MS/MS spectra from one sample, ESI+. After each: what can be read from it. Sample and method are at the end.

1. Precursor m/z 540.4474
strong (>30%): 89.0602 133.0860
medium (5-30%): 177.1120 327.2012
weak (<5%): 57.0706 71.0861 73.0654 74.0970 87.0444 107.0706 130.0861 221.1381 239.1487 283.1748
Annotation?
Tentatively CCCCCCCCCCCCCCOCCOCCOCCOCCOCCOCCOCCO or a related isomer (C28H58O8, [M+NH4]+). Observed at 652 s.
Ranked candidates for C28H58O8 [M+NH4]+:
- CCCCCCCCCCCCCCOCCOCCOCCOCCOCCOCCOCCO 60%
- something else 40%
Peak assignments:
- m/z 327.2012 C14H31O8+

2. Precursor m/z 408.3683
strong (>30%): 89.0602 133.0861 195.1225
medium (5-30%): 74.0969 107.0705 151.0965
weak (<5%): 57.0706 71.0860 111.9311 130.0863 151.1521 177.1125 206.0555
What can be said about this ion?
Tentatively 2-[2-[2-(2-tetradecoxyethoxy)ethoxy]ethoxy]ethanol, CCCCCCCCCCCCCCOCCOCCOCCOCCO or a related isomer (C22H46O5, [M+NH4]+). Observed at 652 s.
Ranked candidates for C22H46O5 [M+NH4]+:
- 2-[2-[2-(2-tetradecoxyethoxy)ethoxy]ethoxy]ethanol, CCCCCCCCCCCCCCOCCOCCOCCOCCO 65%
- something else 35%
Peak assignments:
- m/z 57.0706 C4H9+
- m/z 107.0705 C4H11O3+
- m/z 151.0965 C6H15O4+
- m/z 195.1225 C8H19O5+

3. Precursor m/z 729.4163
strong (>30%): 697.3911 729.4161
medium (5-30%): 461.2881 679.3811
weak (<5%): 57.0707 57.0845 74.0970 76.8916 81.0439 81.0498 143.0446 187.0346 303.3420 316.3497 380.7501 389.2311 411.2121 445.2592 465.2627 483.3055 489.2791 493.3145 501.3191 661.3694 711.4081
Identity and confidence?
Mass differences fit CH4O to 697.3911. By mass alone: 74.0970 C4H12N+. Observed at 653 s.

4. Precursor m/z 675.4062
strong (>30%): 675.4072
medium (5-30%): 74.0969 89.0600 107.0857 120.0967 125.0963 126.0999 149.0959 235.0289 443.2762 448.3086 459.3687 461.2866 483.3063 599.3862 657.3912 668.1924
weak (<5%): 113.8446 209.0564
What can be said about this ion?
Best ion formula, uncertain: C36H60NaO10+. Observed at 654 s.

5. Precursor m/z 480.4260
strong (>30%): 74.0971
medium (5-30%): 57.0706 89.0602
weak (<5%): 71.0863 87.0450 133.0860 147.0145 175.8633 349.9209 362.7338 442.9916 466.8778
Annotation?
Best ion formula, uncertain: C26H58NO6+. Observed at 657 s.
Peak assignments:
- m/z 57.0706 C4H9+

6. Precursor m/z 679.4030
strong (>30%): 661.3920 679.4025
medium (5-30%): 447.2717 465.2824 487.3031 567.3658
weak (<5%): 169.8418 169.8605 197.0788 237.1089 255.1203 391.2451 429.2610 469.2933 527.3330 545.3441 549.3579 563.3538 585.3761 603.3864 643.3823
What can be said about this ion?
Tentatively Monensin B, COC(C(C)C(=O)O)C(C)C1OC2(CCC(C)(C3CCC(C)(C4OC(C5OC(O)(CO)C(C)CC5C)CC4C)O3)O2)CC(O)C1C or a related isomer (C35H60O11, [M+Na]+). Likely class: Fatty Acyls. Observed at 660 s.
Ranked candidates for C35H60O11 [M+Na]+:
- Monensin B, COC(C(C)C(=O)O)C(C)C1OC2(CCC(C)(C3CCC(C)(C4OC(C5OC(O)(CO)C(C)CC5C)CC4C)O3)O2)CC(O)C1C 43%
- something else 57%
Peak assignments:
- m/z 429.2610 C24H38NaO5+
- m/z 447.2717 C24H40NaO6+
- m/z 465.2824 C24H42NaO7+
- m/z 487.3031 C27H44NaO6+ (C8H16O5 lost)
- m/z 585.3761 C33H54NaO7+ (C2H6O4 lost)
- m/z 603.3864 C33H56NaO8+ (C2H4O3 lost)
- m/z 661.3920 C35H58NaO10+ (H2O lost)
- m/z 679.4025 C35H60NaO11+ (precursor)

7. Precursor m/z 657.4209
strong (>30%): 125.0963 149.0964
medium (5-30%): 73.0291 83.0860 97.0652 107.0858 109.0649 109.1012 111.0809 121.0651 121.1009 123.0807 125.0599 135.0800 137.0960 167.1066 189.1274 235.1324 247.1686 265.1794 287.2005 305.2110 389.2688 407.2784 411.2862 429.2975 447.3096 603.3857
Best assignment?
Tentatively Monensin B, COC(C(C)C(=O)O)C(C)C1OC2(CCC(C)(C3CCC(C)(C4OC(C5OC(O)(CO)C(C)CC5C)CC4C)O3)O2)CC(O)C1C or a related isomer (C35H60O11, [M+H]+). Observed at 661 s.
Ranked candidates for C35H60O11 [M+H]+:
- Monensin B, COC(C(C)C(=O)O)C(C)C1OC2(CCC(C)(C3CCC(C)(C4OC(C5OC(O)(CO)C(C)CC5C)CC4C)O3)O2)CC(O)C1C 28%
- CCC1(C2OC(C3OC(O)(CO)C(C)CC3C)CC2C)CCC(C2(C)CCC3(CC(O)C(C)C(C(C)C(O)C(C)C(=O)O)O3)O2)O1 3%
- something else 69%
Peak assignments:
- m/z 73.0291 C3H5O2+
- m/z 83.0860 C6H11+
- m/z 97.0652 C6H9O+
- m/z 107.0858 C8H11+
- m/z 109.0649 C7H9O+
- m/z 109.1012 C8H13+
- m/z 111.0809 C7H11O+
- m/z 121.0651 C8H9O+
- m/z 121.1009 C9H13+
- m/z 123.0807 C8H11O+
- m/z 125.0599 C7H9O2+
- m/z 125.0963 C8H13O+
- m/z 135.0800 C9H11O+
- m/z 137.0960 C9H13O+
- m/z 149.0964 C10H13O+
- m/z 167.1066 C10H15O2+
- m/z 189.1274 C13H17O+
- m/z 235.1324 C14H19O3+
- m/z 265.1794 C16H25O3+
- m/z 287.2005 C19H27O2+
- m/z 305.2110 C19H29O3+
- m/z 389.2688 C24H37O4+

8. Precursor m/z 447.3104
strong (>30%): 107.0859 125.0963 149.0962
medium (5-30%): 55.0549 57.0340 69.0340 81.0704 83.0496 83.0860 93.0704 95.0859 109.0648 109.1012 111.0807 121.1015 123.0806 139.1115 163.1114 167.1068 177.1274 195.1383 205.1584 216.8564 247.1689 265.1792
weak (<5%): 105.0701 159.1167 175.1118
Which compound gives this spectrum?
Best ion formula, uncertain: C27H43O5+. May be an in-source fragment. Observed at 663 s.
Peak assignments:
- m/z 55.0549 C4H7+
- m/z 57.0340 C3H5O+
- m/z 69.0340 C4H5O+
- m/z 81.0704 C6H9+
- m/z 83.0496 C5H7O+
- m/z 83.0860 C6H11+
- m/z 93.0704 C7H9+
- m/z 95.0859 C7H11+
- m/z 105.0701 C8H9+
- m/z 107.0859 C8H11+
- m/z 109.0648 C7H9O+
- m/z 109.1012 C8H13+
- m/z 111.0807 C7H11O+
- m/z 121.1015 C9H13+
- m/z 123.0806 C8H11O+
- m/z 125.0963 C8H13O+
- m/z 139.1115 C9H15O+
- m/z 149.0962 C10H13O+
- m/z 159.1167 C12H15+
- m/z 163.1114 C11H15O+
- m/z 167.1068 C10H15O2+
- m/z 175.1118 C12H15O+
- m/z 177.1274 C12H17O+
- m/z 195.1383 C12H19O2+
- m/z 205.1584 C14H21O+
- m/z 247.1689 C16H23O2+
- m/z 265.1792 C16H25O3+ (C11H18O2 lost)

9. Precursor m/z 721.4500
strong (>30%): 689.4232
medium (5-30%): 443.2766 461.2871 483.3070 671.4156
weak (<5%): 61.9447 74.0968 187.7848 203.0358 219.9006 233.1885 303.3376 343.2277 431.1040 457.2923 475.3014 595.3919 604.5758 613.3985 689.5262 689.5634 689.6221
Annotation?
C38H66NaO11+; most likely C38H66O11 as [M+Na]+. No structure assigned. A better scan would help confirm this. Observed at 664 s.
Peak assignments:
- m/z 443.2766 C25H40NaO5+
- m/z 461.2871 C25H42NaO6+
- m/z 689.4232 C37H62NaO10+ (CH4O lost)

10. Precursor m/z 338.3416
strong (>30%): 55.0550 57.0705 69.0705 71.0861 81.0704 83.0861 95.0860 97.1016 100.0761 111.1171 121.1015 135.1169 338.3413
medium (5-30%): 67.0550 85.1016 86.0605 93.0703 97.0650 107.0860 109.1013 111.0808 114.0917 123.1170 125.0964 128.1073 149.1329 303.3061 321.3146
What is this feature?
C22H44NO+; most likely C22H43NO as [M+H]+. No structure assigned. Likely class: Fatty Acyls. Observed at 665 s.
Peak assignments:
- m/z 55.0550 C4H7+
- m/z 57.0705 C4H9+
- m/z 67.0550 C5H7+
- m/z 69.0705 C5H9+
- m/z 71.0861 C5H11+
- m/z 81.0704 C6H9+
- m/z 83.0861 C6H11+
- m/z 85.1016 C6H13+
- m/z 86.0605 C4H8NO+
- m/z 93.0703 C7H9+
- m/z 95.0860 C7H11+
- m/z 97.0650 C6H9O+
- m/z 97.1016 C7H13+
- m/z 100.0761 C5H10NO+
- m/z 107.0860 C8H11+
- m/z 109.1013 C8H13+
- m/z 111.0808 C7H11O+
- m/z 111.1171 C8H15+
- m/z 114.0917 C6H12NO+
- m/z 121.1015 C9H13+
- m/z 123.1170 C9H15+
- m/z 125.0964 C8H13O+
- m/z 128.1073 C7H14NO+
- m/z 135.1169 C10H15+
- m/z 149.1329 C11H17+ (C11H27NO lost)
- m/z 338.3413 C22H44NO+ (precursor)

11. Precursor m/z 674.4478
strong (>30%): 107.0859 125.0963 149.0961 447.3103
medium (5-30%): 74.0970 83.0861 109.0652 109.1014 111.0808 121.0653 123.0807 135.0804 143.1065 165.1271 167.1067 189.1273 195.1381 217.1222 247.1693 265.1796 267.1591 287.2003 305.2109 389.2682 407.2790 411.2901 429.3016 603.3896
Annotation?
Tentatively Monensin B, COC(C(C)C(=O)O)C(C)C1OC2(CCC(C)(C3CCC(C)(C4OC(C5OC(O)(CO)C(C)CC5C)CC4C)O3)O2)CC(O)C1C or a related isomer (C35H60O11, [M+NH4]+). Likely class: Fatty Acyls. Observed at 666 s.
Ranked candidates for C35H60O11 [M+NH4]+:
- Monensin B, COC(C(C)C(=O)O)C(C)C1OC2(CCC(C)(C3CCC(C)(C4OC(C5OC(O)(CO)C(C)CC5C)CC4C)O3)O2)CC(O)C1C 42%
- CCC1(C2OC(C3OC(O)(CO)C(C)CC3C)CC2C)CCC(C2(C)CCC3(CC(O)C(C)C(C(C)C(O)C(C)C(=O)O)O3)O2)O1 5%
- something else 53%
Peak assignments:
- m/z 83.0861 C6H11+
- m/z 107.0859 C8H11+
- m/z 109.0652 C7H9O+
- m/z 109.1014 C8H13+
- m/z 111.0808 C7H11O+
- m/z 121.0653 C8H9O+
- m/z 123.0807 C8H11O+
- m/z 125.0963 C8H13O+
- m/z 135.0804 C9H11O+
- m/z 143.1065 C8H15O2+
- m/z 149.0961 C10H13O+
- m/z 165.1271 C11H17O+
- m/z 167.1067 C10H15O2+
- m/z 189.1273 C13H17O+
- m/z 195.1381 C12H19O2+
- m/z 217.1222 C14H17O2+
- m/z 247.1693 C16H23O2+
- m/z 265.1796 C16H25O3+
- m/z 267.1591 C15H23O4+
- m/z 287.2003 C19H27O2+
- m/z 305.2109 C19H29O3+
- m/z 407.2790 C24H39O5+
- m/z 603.3896 C35H55O8+ (H9NO3 lost)

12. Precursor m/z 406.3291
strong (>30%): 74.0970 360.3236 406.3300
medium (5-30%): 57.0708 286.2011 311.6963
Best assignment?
Best ion formula, uncertain: C23H45NNaO3+. A better scan would help confirm this. Observed at 666 s.
Ranked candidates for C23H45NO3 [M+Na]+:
- Serinolamide A, CCCCCCCCCCCCCC=CCCC(=O)N(C)C(CO)COC 21%
- something else 79%
Peak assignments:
- m/z 57.0708 C4H9+
- m/z 74.0970 C4H12N+
- m/z 360.3236 C22H43NNaO+ (CH2O2 lost)
- m/z 406.3300 C23H45NNaO3+ (precursor)

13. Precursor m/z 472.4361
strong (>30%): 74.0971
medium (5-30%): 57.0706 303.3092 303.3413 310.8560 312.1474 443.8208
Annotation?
Best ion formula, uncertain: C28H58NO4+. Observed at 667 s.
Peak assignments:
- m/z 57.0706 C4H9+
- m/z 74.0971 C4H12N+

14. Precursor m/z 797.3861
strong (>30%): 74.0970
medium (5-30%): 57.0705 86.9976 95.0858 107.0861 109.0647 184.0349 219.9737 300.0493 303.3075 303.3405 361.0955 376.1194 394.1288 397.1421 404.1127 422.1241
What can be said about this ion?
Best ion formula, uncertain: C42H57N2O13+. A better scan would help confirm this. Observed at 667 s.
Peak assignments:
- m/z 57.0705 C4H9+
- m/z 74.0970 C4H12N+
- m/z 95.0858 C7H11+
- m/z 107.0861 C8H11+
- m/z 109.0647 C7H9O+
- m/z 376.1194 C22H18NO5+
- m/z 394.1288 C22H20NO6+
- m/z 404.1127 C23H18NO6+
- m/z 422.1241 C23H20NO7+

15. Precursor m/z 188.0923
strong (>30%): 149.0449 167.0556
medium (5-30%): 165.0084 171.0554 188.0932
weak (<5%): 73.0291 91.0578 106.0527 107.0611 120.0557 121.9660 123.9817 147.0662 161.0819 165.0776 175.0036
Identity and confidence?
Likely siloxane background ion. Observed at 670 s.

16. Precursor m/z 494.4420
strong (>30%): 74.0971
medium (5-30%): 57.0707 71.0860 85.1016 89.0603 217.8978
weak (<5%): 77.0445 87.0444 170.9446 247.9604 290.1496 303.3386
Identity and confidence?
Best ion formula, uncertain: C27H60NO6+. A better scan would help confirm this. Observed at 671 s.
Peak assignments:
- m/z 57.0707 C4H9+
- m/z 71.0860 C5H11+
- m/z 85.1016 C6H13+
- m/z 87.0444 C4H7O2+

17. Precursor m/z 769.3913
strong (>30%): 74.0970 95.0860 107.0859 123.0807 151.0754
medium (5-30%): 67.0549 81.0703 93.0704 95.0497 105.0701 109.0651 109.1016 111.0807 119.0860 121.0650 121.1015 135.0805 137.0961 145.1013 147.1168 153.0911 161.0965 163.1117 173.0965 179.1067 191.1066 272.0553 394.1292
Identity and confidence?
Tentatively CCCNCc1c2c(O)c3c(O)c(C)c4c(c3c1O)C(=O)C(C)(OC=CC(OC)C(C)C(OC(C)=O)C(C)C(O)C(C)C(O)C(C)C=CC=C(C)C(=O)N2)O4 or a related isomer (C41H56N2O12, [M+H]+). Observed at 672 s.
Ranked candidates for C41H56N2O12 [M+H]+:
- CCN(CC)C(=O)COc1cc2c(O)c3c(O)c(C)c4c(c13)C(=O)C(C)(OC=CC(OC)C(C)C(O)C(C)C(O)C(C)C(O)C(C)C=CC=C(C)C(=O)N2)O4 29%
- CCCNCc1c2c(O)c3c(O)c(C)c4c(c3c1O)C(=O)C(C)(OC=CC(OC)C(C)C(OC(C)=O)C(C)C(O)C(C)C(O)C(C)C=CC=C(C)C(=O)N2)O4 7%
- something else 64%
Peak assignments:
- m/z 67.0549 C5H7+
- m/z 74.0970 C4H12N+
- m/z 81.0703 C6H9+
- m/z 93.0704 C7H9+
- m/z 95.0497 C6H7O+
- m/z 95.0860 C7H11+
- m/z 105.0701 C8H9+
- m/z 107.0859 C8H11+
- m/z 109.0651 C7H9O+
- m/z 109.1016 C8H13+
- m/z 111.0807 C7H11O+
- m/z 119.0860 C9H11+
- m/z 121.0650 C8H9O+
- m/z 121.1015 C9H13+
- m/z 123.0807 C8H11O+
- m/z 135.0805 C9H11O+
- m/z 137.0961 C9H13O+
- m/z 145.1013 C11H13+
- m/z 147.1168 C11H15+
- m/z 151.0754 C9H11O2+
- m/z 153.0911 C9H13O2+
- m/z 161.0965 C11H13O+
- m/z 163.1117 C11H15O+
- m/z 173.0965 C12H13O+
- m/z 179.1067 C11H15O2+
- m/z 191.1066 C12H15O2+
- m/z 272.0553 C14H10NO5+
- m/z 394.1292 C22H20NO6+

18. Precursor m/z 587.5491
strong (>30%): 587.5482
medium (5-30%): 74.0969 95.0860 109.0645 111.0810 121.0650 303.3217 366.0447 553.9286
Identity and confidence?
By mass alone: 121.0650 C8H9O+, 111.0810 C7H11O+, 95.0860 C7H11+, 74.0969 C4H12N+. Observed at 672 s.

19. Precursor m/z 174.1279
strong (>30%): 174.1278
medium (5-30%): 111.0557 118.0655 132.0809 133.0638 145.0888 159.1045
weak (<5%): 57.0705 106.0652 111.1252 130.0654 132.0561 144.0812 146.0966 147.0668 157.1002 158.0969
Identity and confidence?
Likely 2,2,4-Trimethyl-1,2-dihydroquinoline, CC1=CC(C)(C)Nc2ccccc21 (C12H15N, [M+H]+). Observed at 677 s.
Ranked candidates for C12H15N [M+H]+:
- 2,2,4-Trimethyl-1,2-dihydroquinoline, CC1=CC(C)(C)Nc2ccccc21 84%
- something else 16%
Peak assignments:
- m/z 57.0705 C4H9+ (C8H7N lost)
- m/z 106.0652 C7H8N+ (C5H8 lost)
- m/z 118.0655 C8H8N+ (C4H8 lost)
- m/z 130.0654 C9H8N+ (C3H8 lost)
- m/z 132.0809 C9H10N+ (C3H6 lost)
- m/z 144.0812 C10H10N+ (C2H6 lost)
- m/z 145.0888 C10H11N+•
- m/z 146.0966 C10H12N+ (C2H4 lost)
- m/z 158.0969 C11H12N+ (CH4 lost)
- m/z 159.1045 C11H13N+•
- m/z 174.1278 C12H16N+ (precursor)

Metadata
MS platform: Q Exactive HF
Preparation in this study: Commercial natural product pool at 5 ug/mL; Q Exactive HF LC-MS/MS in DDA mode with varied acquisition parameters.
Dose: 5 ug/mL
Method: DDA, isolation window setting 1
Material: commercial natural products pool
Title: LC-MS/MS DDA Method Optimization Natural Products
